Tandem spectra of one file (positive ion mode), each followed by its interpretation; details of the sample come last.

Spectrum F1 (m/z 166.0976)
166.098 47 precursor
149.072 5 C8H9N2O+ (loss of NH3)
148.087 16 C8H10N3+ (loss of H2O)
131.071 3
125.107 5
125.090 5
125.082 13
125.071 15 C6H9N2O+ (loss of C2H3N)
124.087 100 C6H10N3+ (loss of C2H2O)
123.079 4
107.061 9 C6H7N2+ (loss of C2H5NO)
102.970 9
89.060 3
87.044 7
84.960 45
83.060 11 C4H7N2+ (loss of C4H5NO)
59.061 5 C2H7N2+ (loss of C6H5NO)
Identity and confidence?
Likely formula C8H11N3O ([M+H]+, ion C8H12N3O+). RT = 400 s.
Structure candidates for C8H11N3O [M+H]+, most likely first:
- N-(2,4-diaminophenyl)acetamide, CC(=O)Nc1ccc(N)cc1N: 0.08
- CC(=O)Nc1cnc(C)nc1C (in silico): 0.05
- N-(2,5-dimethylpyrimidin-4-yl)acetamide, CC(=O)Nc1nc(C)ncc1C (in silico): 0.03
- not listed: 0.84

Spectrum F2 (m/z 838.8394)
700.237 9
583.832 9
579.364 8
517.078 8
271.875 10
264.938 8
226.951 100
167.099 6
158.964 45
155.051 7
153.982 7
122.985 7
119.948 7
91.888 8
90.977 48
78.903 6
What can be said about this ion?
Likely salt cluster ion: C12H12O24Na13+. RT = 403 s

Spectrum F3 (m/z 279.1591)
150.027 10
149.023 100 C8H5O3+ (loss of C8H18O)
57.070 23 C4H9+
Which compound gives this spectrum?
Tentatively Dibutyl phthalate, CCCCOC(=O)c1ccccc1C(=O)OCCCC or a related isomer (C16H22O4, [M+H]+). Likely class: Benzene and substituted derivatives. RT = 403 s.
Structure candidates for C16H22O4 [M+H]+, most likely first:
- Dibutyl phthalate, CCCCOC(=O)c1ccccc1C(=O)OCCCC: 0.55
- Diisobutyl phthalate, CC(C)COC(=O)c1ccccc1C(=O)OCC(C)C: 0.11
- not listed: 0.34

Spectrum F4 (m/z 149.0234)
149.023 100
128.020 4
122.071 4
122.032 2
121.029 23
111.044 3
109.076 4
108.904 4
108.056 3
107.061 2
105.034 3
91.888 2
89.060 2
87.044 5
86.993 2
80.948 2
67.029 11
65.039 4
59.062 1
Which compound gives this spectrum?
The ion is C8H5O3+. Possibly formed in the source. RT = 403 s

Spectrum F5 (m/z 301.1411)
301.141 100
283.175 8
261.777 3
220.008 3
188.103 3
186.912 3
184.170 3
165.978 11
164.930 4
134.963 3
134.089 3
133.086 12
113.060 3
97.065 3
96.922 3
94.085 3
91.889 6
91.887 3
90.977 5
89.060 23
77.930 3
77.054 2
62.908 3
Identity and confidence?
Best ion formula, uncertain: C16H22NaO4+. RT = 404 s

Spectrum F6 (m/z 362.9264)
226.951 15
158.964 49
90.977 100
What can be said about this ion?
Likely salt cluster ion: C5H5O10Na6+. RT = 404 s

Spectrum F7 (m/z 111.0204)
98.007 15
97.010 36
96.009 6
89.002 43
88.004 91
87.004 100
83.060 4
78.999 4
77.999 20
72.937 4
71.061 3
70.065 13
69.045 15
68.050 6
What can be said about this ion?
Unassigned. RT = 405 s

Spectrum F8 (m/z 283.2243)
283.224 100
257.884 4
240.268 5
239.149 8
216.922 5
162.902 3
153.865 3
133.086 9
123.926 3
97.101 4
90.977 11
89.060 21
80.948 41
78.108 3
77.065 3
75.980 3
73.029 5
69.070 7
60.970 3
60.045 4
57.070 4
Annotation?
Likely inorganic or metal-containing ion. A better scan would help confirm this. RT = 405 s

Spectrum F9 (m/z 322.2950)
305.927 7
305.270 16 C17H37O4+ (loss of NH3)
303.032 8
290.713 7
259.897 7
186.888 8
185.890 13
151.097 59 C6H15O4+ (loss of C11H25N)
149.048 8
133.086 32
120.853 6
111.080 6 C7H11O+
107.070 17 C4H11O3+
91.887 8
90.087 7
90.063 10
89.060 100
85.101 29 C6H13+
71.086 32 C5H11+
71.019 5
59.050 12 C3H7O+
57.070 40 C4H9+
55.982 5
Annotation?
[M+NH4]+ of C17H36O4; probably 2-[2-(2-undecoxyethoxy)ethoxy]ethanol, CCCCCCCCCCCOCCOCCOCCO or a near isomer. Likely class: Organooxygen compounds. RT = 405 s.
Structure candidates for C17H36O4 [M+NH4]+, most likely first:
- 2-[2-(2-undecoxyethoxy)ethoxy]ethanol, CCCCCCCCCCCOCCOCCOCCO: 0.70
- not listed: 0.30

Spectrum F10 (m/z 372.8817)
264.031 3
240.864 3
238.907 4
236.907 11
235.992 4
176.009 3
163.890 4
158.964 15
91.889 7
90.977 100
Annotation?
Likely inorganic or metal-containing ion. RT = 406 s

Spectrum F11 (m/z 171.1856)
171.185 7 precursor
128.144 10 C8H18N+ (loss of C2H5N)
111.080 4
109.101 3
101.116 7
100.112 100 C6H14N+ (loss of C4H9N)
89.071 23
83.086 6 C6H11+ (loss of C4H12N2)
72.081 5 C4H10N+ (loss of C6H13N)
72.045 18
57.070 5 C4H9+ (loss of C6H14N2)
55.055 3
What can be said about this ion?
Likely formula C10H22N2 ([M+H]+, ion C10H23N2+). RT = 406 s

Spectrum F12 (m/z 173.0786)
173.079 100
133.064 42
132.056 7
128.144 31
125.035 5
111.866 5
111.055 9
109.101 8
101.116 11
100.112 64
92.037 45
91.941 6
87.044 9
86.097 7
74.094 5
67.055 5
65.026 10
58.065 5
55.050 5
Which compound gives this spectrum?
Low-mass fragments fit 111.055 C5H7N2O+. RT = 408 s

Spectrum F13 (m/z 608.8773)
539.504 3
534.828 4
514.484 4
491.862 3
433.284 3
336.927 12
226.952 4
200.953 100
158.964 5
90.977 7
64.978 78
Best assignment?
Likely inorganic or metal-containing ion. RT = 408 s

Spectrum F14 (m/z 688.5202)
582.237 7
573.450 8
502.267 8
476.930 9
358.363 7
353.894 7
338.748 6
334.154 6
330.775 6
251.878 8
177.112 8 C8H17O4+
133.086 70 C6H13O3+
131.152 6
122.882 6
118.146 6
91.889 12
90.063 6
89.060 100 C4H9O2+
87.044 14 C4H7O2+
75.911 6
69.892 5
53.923 5
Which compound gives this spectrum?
Tentatively CCCCCCCCCCCCOCCOCCOCCOCCOCCOCCOCCOCCOCCOCCOCCO or a related isomer (C34H70O12, [M+NH4]+). Likely class: Organooxygen compounds. A better scan would help confirm this. RT = 408 s.
Structure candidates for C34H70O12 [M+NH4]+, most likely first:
- CCCCCCCCCCCCOCCOCCOCCOCCOCCOCCOCCOCCOCCOCCOCCO: 0.54
- not listed: 0.46

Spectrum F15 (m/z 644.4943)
459.282 3
226.952 7
177.112 16 C8H17O4+
158.964 5
134.090 4
133.086 61 C6H13O3+
90.977 8
89.060 100 C4H9O2+
87.044 5 C4H7O2+
Which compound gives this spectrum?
Likely formula C32H66O11 ([M+NH4]+, ion C32H70NO11+). Likely class: Organooxygen compounds. RT = 409 s.
Structure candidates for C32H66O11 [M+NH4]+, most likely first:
- CCCCCCCCCCCCOCCOCCOCCOCCOCCOCCOCCOCCOCCOCCO: 0.37
- CC(C)CC(C)CC(CC(C)C)OCCOCCOCCOCCOCCOCCOCCOCCOCCOCCO: 0.06
- CCCCCCCCCCC(C)OCCOCCOCCOCCOCCOCCOCCOCCOCCOCCO (in silico): 0.04
- not listed: 0.53

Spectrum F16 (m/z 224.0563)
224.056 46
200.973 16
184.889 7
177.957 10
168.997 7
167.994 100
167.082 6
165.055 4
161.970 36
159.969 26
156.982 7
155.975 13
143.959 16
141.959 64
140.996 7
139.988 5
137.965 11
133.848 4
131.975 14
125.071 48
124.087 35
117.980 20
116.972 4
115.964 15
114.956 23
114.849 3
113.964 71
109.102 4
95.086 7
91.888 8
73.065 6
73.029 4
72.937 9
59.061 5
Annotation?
Likely iron adduct ion: FeC4H16N4O3+. RT = 409 s

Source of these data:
Instrument: Q Exactive
Study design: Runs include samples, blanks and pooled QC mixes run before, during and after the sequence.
Study: Laboratory UC Berkeley Metabolomics
Tags: metabolomics, LC/MS
